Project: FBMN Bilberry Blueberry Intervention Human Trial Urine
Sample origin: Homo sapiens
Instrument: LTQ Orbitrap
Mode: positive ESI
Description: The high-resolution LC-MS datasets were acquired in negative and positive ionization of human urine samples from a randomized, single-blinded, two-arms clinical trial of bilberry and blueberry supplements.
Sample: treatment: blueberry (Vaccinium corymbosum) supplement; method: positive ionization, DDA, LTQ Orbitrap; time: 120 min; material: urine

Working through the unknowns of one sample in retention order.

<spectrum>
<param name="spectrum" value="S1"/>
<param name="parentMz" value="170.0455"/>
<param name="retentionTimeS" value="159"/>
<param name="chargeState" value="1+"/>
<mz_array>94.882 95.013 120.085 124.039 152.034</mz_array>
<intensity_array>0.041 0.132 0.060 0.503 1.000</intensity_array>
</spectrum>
Likely N-(2-furoyl)glycine, O=C(O)CNC(=O)c1ccco1 (C7H7NO4, [M+H]+). Class: Carboxylic acids and derivatives.
Fragment ions: m/z 95.013 C5H3O2+ (*C(=O)c1ccco1) | m/z 124.039 C6H6NO2+ loss of CH2O2 | m/z 152.034 C7H6NO3+ loss of H2O
Structure candidates for C7H7NO4 [M+H]+, most likely first: N-(2-furoyl)glycine, O=C(O)CNC(=O)c1ccco1: 0.76 | other: 0.24

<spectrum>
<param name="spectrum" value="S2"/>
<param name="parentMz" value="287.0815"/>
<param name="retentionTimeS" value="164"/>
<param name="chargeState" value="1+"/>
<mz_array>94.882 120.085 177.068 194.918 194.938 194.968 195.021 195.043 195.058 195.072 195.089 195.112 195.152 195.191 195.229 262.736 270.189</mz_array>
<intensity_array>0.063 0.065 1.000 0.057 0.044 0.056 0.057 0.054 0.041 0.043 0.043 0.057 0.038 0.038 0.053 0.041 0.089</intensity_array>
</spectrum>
Tentative composition C9H21O6P2+. This scan alone may not settle the call.
Fragment ions: m/z 177.068 C7H14O3P+
Structure candidates for C9H20O6P2 [M+H]+, most likely first: CCC1(COP(C)(=O)OC)COP(C)(=O)OC1: 0.21 | other: 0.79

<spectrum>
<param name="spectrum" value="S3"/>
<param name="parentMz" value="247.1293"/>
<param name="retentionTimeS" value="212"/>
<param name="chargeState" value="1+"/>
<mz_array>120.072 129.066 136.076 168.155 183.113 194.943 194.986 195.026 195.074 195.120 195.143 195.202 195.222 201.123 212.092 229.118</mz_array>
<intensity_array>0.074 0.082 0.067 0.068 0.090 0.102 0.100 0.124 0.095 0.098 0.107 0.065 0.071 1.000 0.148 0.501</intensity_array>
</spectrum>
Likely formula C10H18N2O5 ([M+H]+, ion C10H19N2O5+). This scan alone may not settle the call.
Fragment ions: m/z 129.066 C5H9N2O2+ | m/z 136.076 C8H10NO+ | m/z 183.113 C9H15N2O2+ loss of CH2O2 + H2O | m/z 201.123 C9H17N2O3+ loss of CH2O2 | m/z 229.118 C10H17N2O4+ loss of H2O

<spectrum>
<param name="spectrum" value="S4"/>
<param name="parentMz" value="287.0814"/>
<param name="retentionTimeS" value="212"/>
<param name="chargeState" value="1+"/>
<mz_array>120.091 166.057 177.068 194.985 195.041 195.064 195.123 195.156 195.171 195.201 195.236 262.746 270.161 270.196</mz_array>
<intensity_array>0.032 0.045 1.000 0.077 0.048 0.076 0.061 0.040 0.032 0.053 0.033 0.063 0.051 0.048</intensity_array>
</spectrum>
Tentative composition C9H21O6P2+. This scan alone may not settle the call.
Fragment ions: m/z 177.068 C7H14O3P+
Structure candidates for C9H20O6P2 [M+H]+, most likely first: CCC1(COP(C)(=O)OC)COP(C)(=O)OC1: 0.24 | other: 0.76

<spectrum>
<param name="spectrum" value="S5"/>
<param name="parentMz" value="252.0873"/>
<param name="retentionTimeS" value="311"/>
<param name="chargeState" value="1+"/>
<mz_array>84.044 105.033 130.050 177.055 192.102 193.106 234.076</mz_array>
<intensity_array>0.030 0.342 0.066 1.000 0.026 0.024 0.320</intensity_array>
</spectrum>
Tentatively 2-(phenylcarbonylamino)pentanedioic acid, O=C(O)CCC(NC(=O)c1ccccc1)C(=O)O or a related isomer (C12H13NO5, [M+H]+). Class: Carboxylic acids and derivatives.
Fragment ions: m/z 105.033 C7H5O+ | m/z 130.050 C5H8NO3+ | m/z 177.055 C10H9O3+ loss of C2H5NO2 | m/z 234.076 C12H12NO4+ loss of H2O
Structure candidates for C12H13NO5 [M+H]+, most likely first: 2-(phenylcarbonylamino)pentanedioic acid, O=C(O)CCC(NC(=O)c1ccccc1)C(=O)O: 0.32 | other: 0.68

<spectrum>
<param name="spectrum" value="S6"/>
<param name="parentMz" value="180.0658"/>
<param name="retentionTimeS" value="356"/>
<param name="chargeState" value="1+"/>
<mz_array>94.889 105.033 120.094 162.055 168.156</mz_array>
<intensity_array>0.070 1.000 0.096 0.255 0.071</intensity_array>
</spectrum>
Tentative composition C9H10NO3+.
Fragment ions: m/z 105.033 C7H5O+ loss of C2H5NO2 | m/z 162.055 C9H8NO2+ loss of H2O

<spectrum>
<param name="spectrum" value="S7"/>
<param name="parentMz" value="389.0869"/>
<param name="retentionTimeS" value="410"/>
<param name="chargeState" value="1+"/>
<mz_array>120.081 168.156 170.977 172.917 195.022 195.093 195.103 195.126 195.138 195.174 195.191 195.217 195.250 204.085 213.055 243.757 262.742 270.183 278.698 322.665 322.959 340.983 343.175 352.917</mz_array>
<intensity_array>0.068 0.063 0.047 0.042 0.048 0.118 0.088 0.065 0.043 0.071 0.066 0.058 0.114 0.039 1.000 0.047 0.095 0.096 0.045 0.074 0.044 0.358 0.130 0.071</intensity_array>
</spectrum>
Mass differences fit C6H8O6 to 213.055.

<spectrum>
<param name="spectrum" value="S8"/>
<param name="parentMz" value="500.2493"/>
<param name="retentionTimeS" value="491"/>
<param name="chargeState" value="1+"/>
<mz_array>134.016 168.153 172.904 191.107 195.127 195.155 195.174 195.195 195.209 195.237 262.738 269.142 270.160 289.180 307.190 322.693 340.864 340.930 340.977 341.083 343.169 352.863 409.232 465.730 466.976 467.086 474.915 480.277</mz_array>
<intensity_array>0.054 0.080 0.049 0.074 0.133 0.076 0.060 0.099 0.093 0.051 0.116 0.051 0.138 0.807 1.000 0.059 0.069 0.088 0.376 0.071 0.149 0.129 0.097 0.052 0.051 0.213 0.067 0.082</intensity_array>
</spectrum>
Tentative composition C24H38NO10+.
Fragment ions: m/z 191.107 C12H15O2+ | m/z 195.174 C13H23O+ | m/z 195.209 C14H27+ | m/z 270.160 C18H22O2+• | m/z 289.180 C18H25O3+ | m/z 307.190 C18H27O4+

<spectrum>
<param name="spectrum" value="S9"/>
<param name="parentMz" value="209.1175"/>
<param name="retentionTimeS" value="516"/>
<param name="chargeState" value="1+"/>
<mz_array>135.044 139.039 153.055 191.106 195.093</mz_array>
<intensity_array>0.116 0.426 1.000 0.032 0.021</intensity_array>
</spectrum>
Likely formula C12H16O3 ([M+H]+, ion C12H17O3+).
Fragment ions: m/z 135.044 C8H7O2+ loss of C4H10O | m/z 139.039 C7H7O3+ loss of C5H10 | m/z 153.055 C8H9O3+ loss of C4H8

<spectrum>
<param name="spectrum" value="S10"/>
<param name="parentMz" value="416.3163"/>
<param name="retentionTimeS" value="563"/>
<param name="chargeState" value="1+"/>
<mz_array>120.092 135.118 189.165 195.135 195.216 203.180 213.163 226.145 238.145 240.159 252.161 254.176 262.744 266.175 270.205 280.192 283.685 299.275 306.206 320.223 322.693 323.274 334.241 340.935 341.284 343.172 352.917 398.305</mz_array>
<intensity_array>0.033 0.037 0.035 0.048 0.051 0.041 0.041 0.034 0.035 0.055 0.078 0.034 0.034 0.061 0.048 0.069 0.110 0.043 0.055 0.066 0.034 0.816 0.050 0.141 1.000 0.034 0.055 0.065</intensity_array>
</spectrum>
The ion is C26H42NO3+.

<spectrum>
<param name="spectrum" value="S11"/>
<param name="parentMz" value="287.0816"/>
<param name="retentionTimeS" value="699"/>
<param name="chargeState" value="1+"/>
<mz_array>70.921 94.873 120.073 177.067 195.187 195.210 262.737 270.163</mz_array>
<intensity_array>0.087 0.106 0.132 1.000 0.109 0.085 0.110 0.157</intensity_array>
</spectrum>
Tentative composition C9H21O6P2+. This scan alone may not settle the call.
Fragment ions: m/z 177.067 C7H14O3P+
Structure candidates for C9H20O6P2 [M+H]+, most likely first: CCC1(COP(C)(=O)OC)COP(C)(=O)OC1: 0.29 | other: 0.71
